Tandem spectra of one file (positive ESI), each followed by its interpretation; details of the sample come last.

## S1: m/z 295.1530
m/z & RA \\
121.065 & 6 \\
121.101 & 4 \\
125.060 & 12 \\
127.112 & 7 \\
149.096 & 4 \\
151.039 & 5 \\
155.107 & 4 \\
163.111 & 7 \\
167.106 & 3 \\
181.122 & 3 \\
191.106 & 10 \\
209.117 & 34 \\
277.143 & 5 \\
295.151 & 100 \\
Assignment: Fragments with one fitting formula: 163.111 C11H15O+, 149.096 C10H13O+, 127.112 C8H15O+, 125.060 C7H9O2+, 121.065 C8H9O+. Formula: undetermined. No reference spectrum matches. Observed at 139 s.

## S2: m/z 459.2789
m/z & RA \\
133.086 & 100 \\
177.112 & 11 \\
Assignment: Fragments with one fitting formula: 133.086 C6H13O3+. Formula: undetermined. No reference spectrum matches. Observed at 141 s.

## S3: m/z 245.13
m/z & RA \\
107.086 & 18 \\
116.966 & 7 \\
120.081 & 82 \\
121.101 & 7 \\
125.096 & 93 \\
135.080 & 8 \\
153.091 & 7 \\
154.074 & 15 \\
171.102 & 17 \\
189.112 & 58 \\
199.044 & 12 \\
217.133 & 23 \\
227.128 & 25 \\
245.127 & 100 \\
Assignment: Fragments with one fitting formula: 135.080 C9H11O+, 125.096 C8H13O+, 120.081 C8H10N+, 107.086 C8H11+. Formula: undetermined. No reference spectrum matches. Observed at 137 s.

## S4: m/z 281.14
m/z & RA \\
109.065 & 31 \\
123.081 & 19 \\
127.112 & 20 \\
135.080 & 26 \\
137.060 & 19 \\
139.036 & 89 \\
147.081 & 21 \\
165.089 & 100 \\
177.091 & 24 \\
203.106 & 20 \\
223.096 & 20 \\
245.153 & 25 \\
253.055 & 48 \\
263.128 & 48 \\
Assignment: Fragments with one fitting formula: 137.060 C8H9O2+, 135.080 C9H11O+, 127.112 C8H15O+, 123.081 C8H11O+, 109.065 C7H9O+. Formula: undetermined. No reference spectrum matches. Observed at 138 s.

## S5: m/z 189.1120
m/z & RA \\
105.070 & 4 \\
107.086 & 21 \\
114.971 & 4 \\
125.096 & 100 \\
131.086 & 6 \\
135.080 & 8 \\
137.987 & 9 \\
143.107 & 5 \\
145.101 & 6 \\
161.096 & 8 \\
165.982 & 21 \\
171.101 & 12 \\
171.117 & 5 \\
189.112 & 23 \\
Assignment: Fragments with one fitting formula: 171.101 C9H15O3+, 125.096 C8H13O+. Formula: undetermined. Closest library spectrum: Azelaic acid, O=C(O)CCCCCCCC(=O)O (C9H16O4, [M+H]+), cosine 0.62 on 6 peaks; too weak to name it. Observed at 140 s.

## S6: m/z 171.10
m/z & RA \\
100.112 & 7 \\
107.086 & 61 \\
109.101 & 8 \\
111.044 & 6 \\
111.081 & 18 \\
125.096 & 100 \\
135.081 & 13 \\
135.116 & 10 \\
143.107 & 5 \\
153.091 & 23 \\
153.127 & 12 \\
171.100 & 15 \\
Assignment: Fragments with one fitting formula: 143.107 C8H15O2+, 125.096 C8H13O+, 111.081 C7H11O+, 111.044 C6H7O2+, 109.101 C8H13+, 107.086 C8H11+. Formula: undetermined. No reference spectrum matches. Observed at 138 s.

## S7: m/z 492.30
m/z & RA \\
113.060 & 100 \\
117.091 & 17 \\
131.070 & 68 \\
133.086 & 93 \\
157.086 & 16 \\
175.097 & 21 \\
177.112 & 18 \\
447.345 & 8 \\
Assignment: Fragments with one fitting formula: 157.086 C8H13O3+, 133.086 C6H13O3+, 131.070 C6H11O3+, 117.091 C6H13O2+, 113.060 C6H9O2+. Formula: undetermined. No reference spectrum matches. Observed at 137 s.

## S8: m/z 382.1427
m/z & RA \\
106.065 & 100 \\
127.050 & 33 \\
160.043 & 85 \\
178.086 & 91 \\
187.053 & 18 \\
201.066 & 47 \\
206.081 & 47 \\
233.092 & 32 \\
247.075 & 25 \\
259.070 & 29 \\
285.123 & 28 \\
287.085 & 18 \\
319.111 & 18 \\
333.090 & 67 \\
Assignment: Fragments with one fitting formula: 127.050 C5H7N2O2+, 106.065 C7H8N+. Formula: undetermined. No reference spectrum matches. Observed at 137 s.

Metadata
The study covers: Homo sapiens, Felis catus
Mass spectrometer: qExactive
Preparation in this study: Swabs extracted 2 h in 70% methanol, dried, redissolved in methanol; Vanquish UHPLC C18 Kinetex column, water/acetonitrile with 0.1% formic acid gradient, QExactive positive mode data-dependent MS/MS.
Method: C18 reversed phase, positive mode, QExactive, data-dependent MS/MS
Extract: 70% methanol swab extract
Title: Fermentation Festival Samples GNPS
MassIVE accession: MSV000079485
